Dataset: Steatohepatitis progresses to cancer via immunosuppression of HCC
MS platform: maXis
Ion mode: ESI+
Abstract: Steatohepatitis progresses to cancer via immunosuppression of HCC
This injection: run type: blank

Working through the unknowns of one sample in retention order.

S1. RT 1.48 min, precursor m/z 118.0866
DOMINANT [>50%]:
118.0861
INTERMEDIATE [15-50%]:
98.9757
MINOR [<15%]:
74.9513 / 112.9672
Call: Tentative composition C5H12NO2+.

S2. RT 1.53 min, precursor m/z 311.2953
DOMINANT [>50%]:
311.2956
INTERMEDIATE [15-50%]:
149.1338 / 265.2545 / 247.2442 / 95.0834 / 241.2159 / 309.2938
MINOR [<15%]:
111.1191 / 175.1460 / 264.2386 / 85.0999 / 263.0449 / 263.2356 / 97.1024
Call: Ion C20H39O2+, likely [M+H]+ of C20H38O2; structure open.

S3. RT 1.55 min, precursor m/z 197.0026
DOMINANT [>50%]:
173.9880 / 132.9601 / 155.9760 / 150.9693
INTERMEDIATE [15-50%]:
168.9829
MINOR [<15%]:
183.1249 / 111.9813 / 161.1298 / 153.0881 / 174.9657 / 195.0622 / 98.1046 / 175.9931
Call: Reads as inorganic or metal-containing ion.

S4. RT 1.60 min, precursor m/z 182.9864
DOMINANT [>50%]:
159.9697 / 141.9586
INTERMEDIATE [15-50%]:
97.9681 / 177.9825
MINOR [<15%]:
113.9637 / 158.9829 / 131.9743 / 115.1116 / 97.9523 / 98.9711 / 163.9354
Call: Reads as inorganic or metal-containing ion.

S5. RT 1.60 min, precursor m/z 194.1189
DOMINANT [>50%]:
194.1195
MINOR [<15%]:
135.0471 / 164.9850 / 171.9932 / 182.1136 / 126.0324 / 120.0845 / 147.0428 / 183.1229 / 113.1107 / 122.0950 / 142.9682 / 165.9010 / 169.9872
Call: Tentative composition C11H16NO2+. This scan alone may not settle the call.

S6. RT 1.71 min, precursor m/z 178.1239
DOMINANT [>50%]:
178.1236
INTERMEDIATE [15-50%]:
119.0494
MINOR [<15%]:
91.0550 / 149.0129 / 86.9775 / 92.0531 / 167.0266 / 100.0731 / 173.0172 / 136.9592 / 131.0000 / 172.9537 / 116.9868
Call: Tentative composition C11H16NO+.
Peaks:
- m/z 91.0550 C7H7+ loss of C4H9NO
- m/z 119.0494 C8H7O+ loss of C3H9N
- m/z 178.1236 C11H16NO+ precursor

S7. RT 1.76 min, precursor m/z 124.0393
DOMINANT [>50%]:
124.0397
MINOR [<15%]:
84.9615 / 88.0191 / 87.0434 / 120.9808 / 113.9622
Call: Tentative composition C6H6NO2+.

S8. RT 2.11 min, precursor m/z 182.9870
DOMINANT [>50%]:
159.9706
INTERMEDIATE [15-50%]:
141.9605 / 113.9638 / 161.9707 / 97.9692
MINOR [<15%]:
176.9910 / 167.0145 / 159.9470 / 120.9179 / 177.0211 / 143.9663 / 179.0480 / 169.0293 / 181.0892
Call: Reads as inorganic or metal-containing ion. This scan alone may not settle the call.

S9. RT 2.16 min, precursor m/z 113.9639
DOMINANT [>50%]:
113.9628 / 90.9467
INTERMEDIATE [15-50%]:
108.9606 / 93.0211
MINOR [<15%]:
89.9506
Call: Reads as inorganic or metal-containing ion.

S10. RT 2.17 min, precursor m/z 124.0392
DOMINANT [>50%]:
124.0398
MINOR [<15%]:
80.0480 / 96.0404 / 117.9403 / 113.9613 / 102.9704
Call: Ion C6H6NO2+, likely [M+H]+ of C6H5NO2; structure open.

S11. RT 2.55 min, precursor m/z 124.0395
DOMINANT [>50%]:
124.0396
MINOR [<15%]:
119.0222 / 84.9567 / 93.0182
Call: Tentative composition C6H6NO2+.

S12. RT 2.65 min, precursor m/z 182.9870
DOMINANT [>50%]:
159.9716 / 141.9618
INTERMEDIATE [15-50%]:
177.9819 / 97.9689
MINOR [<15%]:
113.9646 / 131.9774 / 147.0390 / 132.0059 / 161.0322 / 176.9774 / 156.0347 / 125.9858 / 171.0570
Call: Reads as inorganic or metal-containing ion.

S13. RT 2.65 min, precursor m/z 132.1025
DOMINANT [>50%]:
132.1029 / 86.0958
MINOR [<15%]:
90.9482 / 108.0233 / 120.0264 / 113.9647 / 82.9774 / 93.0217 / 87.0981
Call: [M+H]+ of C6H13NO2; a weak lead is Leucine, CC(C)CC(N)C(=O)O or something close to it. Class: Carboxylic acids and derivatives. This scan alone may not settle the call.
Structure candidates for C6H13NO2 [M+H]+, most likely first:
- Leucine, CC(C)CC(N)C(=O)O 57%
- Isoleucine, CCC(C)C(N)C(=O)O 6%
- none of these 37%
Peaks:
- m/z 86.0958 C5H12N+ loss of CH2O2
- m/z 132.1029 C6H14NO2+ precursor

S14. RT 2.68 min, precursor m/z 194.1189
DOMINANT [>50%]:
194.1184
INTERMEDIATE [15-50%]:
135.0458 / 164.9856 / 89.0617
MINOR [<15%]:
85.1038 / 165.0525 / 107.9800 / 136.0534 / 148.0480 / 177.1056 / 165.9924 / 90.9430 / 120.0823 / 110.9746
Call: Tentative composition C11H16NO2+. This scan alone may not settle the call. Some main peaks are unassigned, so the spectrum may be mixed.

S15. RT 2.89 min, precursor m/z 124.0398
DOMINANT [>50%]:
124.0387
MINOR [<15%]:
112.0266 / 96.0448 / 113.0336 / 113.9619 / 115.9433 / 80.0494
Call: The ion is C6H6NO2+. This scan alone may not settle the call.

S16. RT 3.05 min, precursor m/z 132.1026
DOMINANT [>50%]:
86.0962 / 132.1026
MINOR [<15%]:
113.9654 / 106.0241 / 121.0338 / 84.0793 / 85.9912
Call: [M+H]+ of C6H13NO2; a weak lead is Leucine, CC(C)CC(N)C(=O)O or something close to it. Class: Carboxylic acids and derivatives.
Structure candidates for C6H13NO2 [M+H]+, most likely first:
- Leucine, CC(C)CC(N)C(=O)O 63%
- Isoleucine, CCC(C)C(N)C(=O)O 6%
- none of these 31%
Peaks:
- m/z 84.0793 C5H10N+ loss of CH4O2
- m/z 86.0962 C5H12N+ loss of CH2O2
- m/z 132.1026 C6H14NO2+ precursor

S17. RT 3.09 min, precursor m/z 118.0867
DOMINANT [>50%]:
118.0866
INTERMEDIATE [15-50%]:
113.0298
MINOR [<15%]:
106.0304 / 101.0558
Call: Tentative composition C5H12NO2+.

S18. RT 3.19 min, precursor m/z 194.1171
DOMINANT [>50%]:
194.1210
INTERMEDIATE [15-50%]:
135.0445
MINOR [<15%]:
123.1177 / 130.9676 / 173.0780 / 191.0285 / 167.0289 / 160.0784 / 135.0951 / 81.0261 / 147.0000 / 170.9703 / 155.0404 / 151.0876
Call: Neutral losses: C3H9N to 135.0445. Fragments with one fitting formula: 123.1177 C9H15+. Tentative formulas, best first: C11H16NO2+ 0.11.

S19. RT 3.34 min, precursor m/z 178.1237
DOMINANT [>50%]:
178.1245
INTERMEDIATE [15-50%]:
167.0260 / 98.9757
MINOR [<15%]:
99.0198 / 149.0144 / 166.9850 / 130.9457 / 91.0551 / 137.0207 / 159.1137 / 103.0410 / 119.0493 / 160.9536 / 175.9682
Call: Tentative composition C11H16NO+. This scan alone may not settle the call.

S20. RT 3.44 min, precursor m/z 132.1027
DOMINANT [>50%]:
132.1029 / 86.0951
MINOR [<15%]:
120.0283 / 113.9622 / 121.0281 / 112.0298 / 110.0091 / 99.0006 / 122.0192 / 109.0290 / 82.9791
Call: [M+H]+ of C6H13NO2; a weak lead is Leucine, CC(C)CC(N)C(=O)O or something close to it. Class: Carboxylic acids and derivatives. This scan alone may not settle the call.
Structure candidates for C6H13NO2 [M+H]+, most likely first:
- Leucine, CC(C)CC(N)C(=O)O 56%
- Isoleucine, CCC(C)C(N)C(=O)O 6%
- none of these 38%
Peaks:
- m/z 86.0951 C5H12N+ loss of CH2O2
- m/z 132.1029 C6H14NO2+ precursor

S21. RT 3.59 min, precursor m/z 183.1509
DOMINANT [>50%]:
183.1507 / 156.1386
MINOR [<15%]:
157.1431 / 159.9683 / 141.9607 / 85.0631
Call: Ion C10H19N2O+, likely [M+H]+ of C10H18N2O; structure open. This scan alone may not settle the call.
Peaks:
- m/z 85.0631 C5H9O+ loss of C5H10N2
- m/z 156.1386 C9H18NO+ loss of HCN
- m/z 183.1507 C10H19N2O+ precursor

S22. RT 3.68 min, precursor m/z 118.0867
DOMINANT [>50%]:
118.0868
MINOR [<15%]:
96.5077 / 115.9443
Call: Tentative composition C5H12NO2+. This scan alone may not settle the call.

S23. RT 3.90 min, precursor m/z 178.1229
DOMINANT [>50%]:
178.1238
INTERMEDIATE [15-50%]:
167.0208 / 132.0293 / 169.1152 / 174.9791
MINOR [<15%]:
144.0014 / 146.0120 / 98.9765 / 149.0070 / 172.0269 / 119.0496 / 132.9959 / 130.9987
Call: Tentative composition C11H16NO+. This scan alone may not settle the call.

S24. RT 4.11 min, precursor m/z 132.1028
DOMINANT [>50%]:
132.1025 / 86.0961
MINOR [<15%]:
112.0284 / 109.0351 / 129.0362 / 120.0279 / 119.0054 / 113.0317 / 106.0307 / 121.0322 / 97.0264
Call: Ion C6H14NO2+, likely [M+H]+ of C6H13NO2; structure open. Class: Carboxylic acids and derivatives.
Structure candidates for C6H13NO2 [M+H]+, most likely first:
- Leucine, CC(C)CC(N)C(=O)O 6%
- Isoleucine, CCC(C)C(N)C(=O)O 4%
- none of these 90%
Peaks:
- m/z 86.0961 C5H12N+ loss of CH2O2
- m/z 132.1025 C6H14NO2+ precursor

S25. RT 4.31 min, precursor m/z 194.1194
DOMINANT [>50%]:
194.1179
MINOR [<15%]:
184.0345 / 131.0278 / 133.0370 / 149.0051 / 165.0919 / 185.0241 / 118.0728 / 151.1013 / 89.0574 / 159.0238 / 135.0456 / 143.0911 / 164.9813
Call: Tentative composition C11H16NO2+. This scan alone may not settle the call.

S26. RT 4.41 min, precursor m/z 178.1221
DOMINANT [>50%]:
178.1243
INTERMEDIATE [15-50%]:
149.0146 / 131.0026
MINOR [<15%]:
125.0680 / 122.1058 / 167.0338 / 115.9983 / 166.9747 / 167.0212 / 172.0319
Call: The ion is C11H16NO+. This scan alone may not settle the call.

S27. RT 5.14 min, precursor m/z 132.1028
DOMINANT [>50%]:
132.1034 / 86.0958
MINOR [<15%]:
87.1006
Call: Fragments with one fitting formula: 86.0958 C5H12N+. Tentative formulas, best first: C6H14NO2+ 0.34.

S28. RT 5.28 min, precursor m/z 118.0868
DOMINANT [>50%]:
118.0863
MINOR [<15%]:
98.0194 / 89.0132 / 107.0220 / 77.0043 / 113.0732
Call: Tentative composition C5H12NO2+.

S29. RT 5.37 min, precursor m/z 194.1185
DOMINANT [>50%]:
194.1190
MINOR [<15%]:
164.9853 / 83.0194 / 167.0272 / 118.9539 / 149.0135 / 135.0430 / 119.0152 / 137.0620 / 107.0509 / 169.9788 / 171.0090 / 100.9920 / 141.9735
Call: Tentative composition C11H16NO2+. This scan alone may not settle the call.
